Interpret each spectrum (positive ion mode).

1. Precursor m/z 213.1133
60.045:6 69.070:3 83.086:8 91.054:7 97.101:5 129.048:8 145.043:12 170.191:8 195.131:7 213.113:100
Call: Composition C12H13N4+; not identified further. This ion alone may not settle the call. Retention 11.8 min.

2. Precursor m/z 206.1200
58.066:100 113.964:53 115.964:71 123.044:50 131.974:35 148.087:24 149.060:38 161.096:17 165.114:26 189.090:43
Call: By mass alone: 58.066 C3H8N+. Retention 11.8 min.

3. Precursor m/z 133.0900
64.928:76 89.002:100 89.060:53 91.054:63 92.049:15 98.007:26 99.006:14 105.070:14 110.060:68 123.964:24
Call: By mass alone: 105.070 C8H9+, 92.049 C6H6N+, 91.054 C7H7+. Retention 11.7 min.

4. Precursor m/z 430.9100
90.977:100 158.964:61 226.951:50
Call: Likely inorganic or metal-containing ion. Retention 11.8 min.

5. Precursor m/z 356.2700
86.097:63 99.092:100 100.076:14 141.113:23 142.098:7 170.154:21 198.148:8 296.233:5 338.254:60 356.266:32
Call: By mass alone: 170.154 C10H20NO+, 141.113 C6H13N4+, 100.076 C5H10NO+, 99.092 C5H11N2+, 86.097 C5H12N+. Retention 11.8 min.

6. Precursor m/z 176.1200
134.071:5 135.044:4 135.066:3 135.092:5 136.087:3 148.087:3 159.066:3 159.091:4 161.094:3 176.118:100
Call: By mass alone: 159.091 C10H11N2+, 148.087 C8H10N3+, 136.087 C7H10N3+, 135.092 C8H11N2+. Retention 11.8 min.

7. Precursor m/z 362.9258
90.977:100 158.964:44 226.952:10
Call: Probably not a sample metabolite as such: salt cluster ion, C5H5O10Na6+. Retention 11.8 min.

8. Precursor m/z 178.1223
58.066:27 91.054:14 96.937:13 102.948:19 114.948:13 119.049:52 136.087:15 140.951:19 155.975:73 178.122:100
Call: Composition C11H16NO+; not identified further. This scan alone may not settle the call. Retention 11.7 min.

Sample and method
Species: Homo sapiens
Mass spectrometer: Q Exactive
Preparation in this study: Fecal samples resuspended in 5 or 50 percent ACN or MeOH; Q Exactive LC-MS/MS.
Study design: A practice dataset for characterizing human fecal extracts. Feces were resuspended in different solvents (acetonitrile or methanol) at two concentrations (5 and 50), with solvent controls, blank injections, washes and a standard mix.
Extract: 5% acetonitrile
Material: feces
Data set: Fecal characterization test dataset
